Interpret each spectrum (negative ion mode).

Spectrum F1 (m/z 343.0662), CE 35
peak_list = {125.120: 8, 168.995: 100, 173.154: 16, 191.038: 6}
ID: Ion formula probably C14H15O10-. This scan alone may not settle the call. Some main peaks are unassigned, so the spectrum may be mixed. Retention time: 856 s.

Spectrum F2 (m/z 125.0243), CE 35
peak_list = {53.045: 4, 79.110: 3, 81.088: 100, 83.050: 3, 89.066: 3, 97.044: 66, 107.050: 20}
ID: Ion formula probably C6H5O3-. Some main peaks are unassigned, so the spectrum may be mixed. Retention time: 860 s.

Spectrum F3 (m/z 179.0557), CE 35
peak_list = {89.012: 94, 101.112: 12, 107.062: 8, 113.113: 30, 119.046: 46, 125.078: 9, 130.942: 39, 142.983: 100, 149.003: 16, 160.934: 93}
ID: Ion formula probably C6H11O6-. Another ion of the same compound would help confirm this. Some main peaks are unassigned, so the spectrum may be mixed. Retention time: 877 s.

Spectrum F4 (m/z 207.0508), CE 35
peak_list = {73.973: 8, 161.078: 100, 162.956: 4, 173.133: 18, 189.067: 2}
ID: Ion formula probably C7H11O7-. Another ion of the same compound would help confirm this. Some main peaks are unassigned, so the spectrum may be mixed. Retention time: 880 s.

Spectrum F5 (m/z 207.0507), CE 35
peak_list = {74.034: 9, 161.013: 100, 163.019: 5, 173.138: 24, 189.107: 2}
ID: Ion formula probably C7H11O7-. Another ion of the same compound would help confirm this. Some main peaks are unassigned, so the spectrum may be mixed. Retention time: 881 s.

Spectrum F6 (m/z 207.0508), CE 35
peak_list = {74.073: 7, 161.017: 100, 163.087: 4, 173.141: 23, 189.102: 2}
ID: Ion formula probably C7H11O7-. Another ion of the same compound would help confirm this. Some main peaks are unassigned, so the spectrum may be mixed. Retention time: 883 s.

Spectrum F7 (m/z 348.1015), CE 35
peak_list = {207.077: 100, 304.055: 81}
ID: [M-H]- of C16H19N3O4S; a weak lead is Ampicillin, CC1(C)SC2C(NC(=O)C(N)c3ccccc3)C(=O)N2C1C(=O)O or something close to it. This scan alone may not settle the call. Retention time: 884 s.
Chance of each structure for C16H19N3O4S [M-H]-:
  Ampicillin, CC1(C)SC2C(NC(=O)C(N)c3ccccc3)C(=O)N2C1C(=O)O: 0.68
  Penicillin T, CC1(C)SC2C(NC(=O)Cc3ccc(N)cc3)C(=O)N2C1C(=O)O: 0.03
  other: 0.29
Peaks:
  m/z 207.077 C10H11N2O3-

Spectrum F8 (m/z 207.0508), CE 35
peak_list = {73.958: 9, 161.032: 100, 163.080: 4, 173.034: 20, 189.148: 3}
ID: Ion formula probably C7H11O7-. Another ion of the same compound would help confirm this. Some main peaks are unassigned, so the spectrum may be mixed. Retention time: 885 s.

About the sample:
Listed for the study as a whole: Jatropha curcas, blank sample
Instrument: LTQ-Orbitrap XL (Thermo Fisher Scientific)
Sample metadata: organism: Jatropha curcas; dev stage: stage 3; tissue: fruit; isolate: KDRI2022_SE15_JC0003
Study: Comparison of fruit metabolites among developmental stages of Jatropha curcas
